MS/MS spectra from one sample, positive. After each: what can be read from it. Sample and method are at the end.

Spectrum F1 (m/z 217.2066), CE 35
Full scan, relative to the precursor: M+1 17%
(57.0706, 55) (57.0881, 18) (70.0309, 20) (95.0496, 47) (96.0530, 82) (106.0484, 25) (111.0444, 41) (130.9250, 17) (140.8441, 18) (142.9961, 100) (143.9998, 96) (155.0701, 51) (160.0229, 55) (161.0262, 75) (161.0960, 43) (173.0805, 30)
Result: Unknown. Eluted at 36 s.

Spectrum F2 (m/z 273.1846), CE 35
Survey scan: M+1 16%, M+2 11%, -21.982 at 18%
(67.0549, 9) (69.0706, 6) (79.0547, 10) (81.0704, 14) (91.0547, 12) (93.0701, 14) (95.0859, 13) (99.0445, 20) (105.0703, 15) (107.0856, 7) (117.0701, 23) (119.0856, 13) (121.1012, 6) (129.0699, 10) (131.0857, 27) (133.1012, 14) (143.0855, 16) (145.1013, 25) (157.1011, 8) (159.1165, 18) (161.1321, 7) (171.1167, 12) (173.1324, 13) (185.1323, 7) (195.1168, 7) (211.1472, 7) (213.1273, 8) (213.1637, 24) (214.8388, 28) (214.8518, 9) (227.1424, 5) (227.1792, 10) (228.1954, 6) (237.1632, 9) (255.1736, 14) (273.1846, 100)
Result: Precursor loses 2 H2O to 237.1632, CH2O2 to 227.1792, C2H6O to 227.1424, C2H4O2 to 213.1637. The ion is C18H25O2+. Estimated probability 0.98. Eluted at 100 s.

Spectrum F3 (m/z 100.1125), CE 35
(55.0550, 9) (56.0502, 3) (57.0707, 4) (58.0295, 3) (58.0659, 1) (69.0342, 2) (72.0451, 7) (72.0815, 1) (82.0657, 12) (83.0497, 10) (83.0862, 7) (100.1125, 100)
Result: Precursor loses NH3 to 83.0862, C2H7N to 55.0550. C6H14N+; most likely C6H13N as [M+H]+. No structure assigned. The spectrum may be mixed. Eluted at 142 s.

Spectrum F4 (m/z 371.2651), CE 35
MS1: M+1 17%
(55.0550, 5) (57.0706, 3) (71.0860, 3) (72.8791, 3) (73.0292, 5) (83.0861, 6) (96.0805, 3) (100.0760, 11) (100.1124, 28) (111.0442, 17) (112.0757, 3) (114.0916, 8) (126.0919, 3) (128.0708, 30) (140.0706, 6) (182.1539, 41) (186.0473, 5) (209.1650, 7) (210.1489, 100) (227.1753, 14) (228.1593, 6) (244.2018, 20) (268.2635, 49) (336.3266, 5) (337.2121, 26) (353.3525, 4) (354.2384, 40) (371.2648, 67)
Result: [M+H]+ of C18H34N4O4, probably N'-[6-[(6-amino-6-oxohexanoyl)amino]hexyl]hexanediamide, NC(=O)CCCCC(=O)NCCCCCCNC(=O)CCCCC(N)=O. Estimated probability 0.74. Eluted at 153 s.
Ranked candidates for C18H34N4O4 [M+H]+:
- 0.74 N'-[6-[(6-amino-6-oxohexanoyl)amino]hexyl]hexanediamide, NC(=O)CCCCC(=O)NCCCCCCNC(=O)CCCCC(N)=O
- 0.26 something else

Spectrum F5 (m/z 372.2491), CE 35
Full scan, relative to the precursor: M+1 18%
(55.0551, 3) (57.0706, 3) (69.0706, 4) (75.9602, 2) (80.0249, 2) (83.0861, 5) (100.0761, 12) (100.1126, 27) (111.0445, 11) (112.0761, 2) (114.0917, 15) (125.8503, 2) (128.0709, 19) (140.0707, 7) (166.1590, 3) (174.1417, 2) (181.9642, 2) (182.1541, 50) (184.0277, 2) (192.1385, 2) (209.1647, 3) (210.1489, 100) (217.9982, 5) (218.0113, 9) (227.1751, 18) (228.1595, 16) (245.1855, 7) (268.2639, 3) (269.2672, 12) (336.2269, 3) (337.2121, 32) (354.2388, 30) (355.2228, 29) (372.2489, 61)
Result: Precursor loses NH3 to 355.2228, H2O to 354.2388, H2O + NH3 to 337.2121. C18H34N3O5+; most likely C18H33N3O5 as [M+H]+. No structure assigned. Estimated probability 0.80. Eluted at 223 s.

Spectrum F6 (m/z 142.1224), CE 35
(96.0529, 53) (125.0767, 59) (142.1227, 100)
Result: The ion is C8H16NO+. A better scan would help confirm this. The spectrum may be mixed. Eluted at 315 s.

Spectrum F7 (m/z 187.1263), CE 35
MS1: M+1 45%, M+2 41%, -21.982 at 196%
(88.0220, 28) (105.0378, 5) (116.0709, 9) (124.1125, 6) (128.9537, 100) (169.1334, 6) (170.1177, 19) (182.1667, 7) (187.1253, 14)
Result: By mass alone: 124.1125 C8H14N+. Eluted at 361 s.

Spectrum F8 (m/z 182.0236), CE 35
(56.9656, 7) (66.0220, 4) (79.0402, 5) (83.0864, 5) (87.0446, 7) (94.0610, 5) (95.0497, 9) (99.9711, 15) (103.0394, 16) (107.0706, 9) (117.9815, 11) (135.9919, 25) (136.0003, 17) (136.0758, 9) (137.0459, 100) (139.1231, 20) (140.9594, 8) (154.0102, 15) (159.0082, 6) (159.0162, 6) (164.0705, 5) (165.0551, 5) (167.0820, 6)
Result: By mass alone: 103.0394 C4H7O3+, 87.0446 C4H7O2+. The spectrum may be mixed. Eluted at 405 s.

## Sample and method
MS platform: Q Exactive
Preparation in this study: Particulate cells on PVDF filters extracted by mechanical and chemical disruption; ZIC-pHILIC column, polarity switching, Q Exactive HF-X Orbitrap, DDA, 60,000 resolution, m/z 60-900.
Method: HILIC positive mode DDA
Setting: Puget Sound seawater, 8 m depth, summer
Latitude and longitude as deposited: 48.15 N, 123.01 W
Material: marine particulate matter on filter
Time: 0 hours
Treatment: 13C7,15N-labelled homarine
Dose: 90 nM
Data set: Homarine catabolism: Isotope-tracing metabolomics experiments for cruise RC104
